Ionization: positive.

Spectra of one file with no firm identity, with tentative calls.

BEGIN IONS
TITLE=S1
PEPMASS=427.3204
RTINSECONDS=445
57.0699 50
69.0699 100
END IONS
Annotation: Tentative composition C28H43O3+. (p = 0.76).
Peak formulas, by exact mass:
- 69.0699: C5H9+
- 57.0699: C4H9+

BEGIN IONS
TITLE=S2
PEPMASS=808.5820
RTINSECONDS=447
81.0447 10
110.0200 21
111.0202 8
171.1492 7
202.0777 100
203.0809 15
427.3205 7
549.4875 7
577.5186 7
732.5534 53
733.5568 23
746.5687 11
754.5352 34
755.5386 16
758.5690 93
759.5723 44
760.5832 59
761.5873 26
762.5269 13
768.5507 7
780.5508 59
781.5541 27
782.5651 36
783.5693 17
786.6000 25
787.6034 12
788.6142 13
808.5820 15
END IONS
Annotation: Likely the lipid PC 36:2 (C44H84NO8P, [M+Na]+). This scan alone may not settle the call. (p = 0.77).
Peak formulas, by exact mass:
- 808.5820: precursor
- 782.5651: C42H82NNaO8P+ (C2H2 lost)
- 780.5508: C42H80NNaO8P+ (C2H4 lost)
- 768.5507: C41H80NNaO8P+ (C3H4 lost)
- 754.5352: C40H78NNaO8P+ (C4H6 lost)
- 577.5186: C37H69O4+
- 549.4875: C35H65O4+
- 427.3205: C28H43O3+

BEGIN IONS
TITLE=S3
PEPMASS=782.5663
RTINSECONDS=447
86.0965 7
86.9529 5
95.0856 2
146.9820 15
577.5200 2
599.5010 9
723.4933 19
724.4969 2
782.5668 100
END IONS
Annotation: Tentative composition C42H82NNaO8P+. Likely class: Glycerophospholipids. (p = 0.85).
Peak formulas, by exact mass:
- 782.5668: precursor
- 723.4933: C39H73NaO8P+ (C3H9N lost)
- 599.5010: C37H68NaO4+
- 577.5200: C37H69O4+
- 146.9820: C2H5NaO4P+
- 95.0856: C7H11+
- 86.0965: C5H12N+

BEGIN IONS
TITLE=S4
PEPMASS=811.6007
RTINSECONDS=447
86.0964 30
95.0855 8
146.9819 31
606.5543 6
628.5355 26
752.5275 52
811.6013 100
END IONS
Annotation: Losses from the precursor: C3H9N to 752.5275. Fragments with one fitting formula: 95.0855 C7H11+, 86.0964 C5H12N+. No confident formula. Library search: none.

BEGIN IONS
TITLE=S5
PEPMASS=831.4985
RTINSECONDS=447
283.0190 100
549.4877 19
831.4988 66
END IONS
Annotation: C41H77NaO13P+; most likely C41H77O13P as [M+Na]+. No structure assigned. Likely class: Glycerophospholipids. (p = 0.99).
Peak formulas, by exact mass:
- 831.4988: precursor
- 549.4877: C35H65O4+
- 283.0190: C6H13NaO9P+

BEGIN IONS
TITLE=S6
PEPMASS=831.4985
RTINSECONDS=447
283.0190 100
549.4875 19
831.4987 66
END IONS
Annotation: C41H77NaO13P+; most likely C41H77O13P as [M+Na]+. No structure assigned. Likely class: Glycerophospholipids. (p = 0.99).
Peak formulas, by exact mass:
- 831.4987: precursor
- 549.4875: C35H65O4+
- 283.0190: C6H13NaO9P+

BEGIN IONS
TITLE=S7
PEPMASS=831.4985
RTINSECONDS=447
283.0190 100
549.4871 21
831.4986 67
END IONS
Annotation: C41H77NaO13P+; most likely C41H77O13P as [M+Na]+. No structure assigned. Likely class: Glycerophospholipids. (p = 0.99).
Peak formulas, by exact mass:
- 831.4986: precursor
- 283.0190: C6H13NaO9P+

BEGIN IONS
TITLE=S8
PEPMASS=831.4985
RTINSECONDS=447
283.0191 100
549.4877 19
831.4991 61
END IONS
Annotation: C41H77NaO13P+; most likely C41H77O13P as [M+Na]+. No structure assigned. Likely class: Glycerophospholipids. (p = 0.99).
Peak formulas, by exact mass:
- 831.4991: precursor
- 549.4877: C35H65O4+
- 283.0191: C6H13NaO9P+
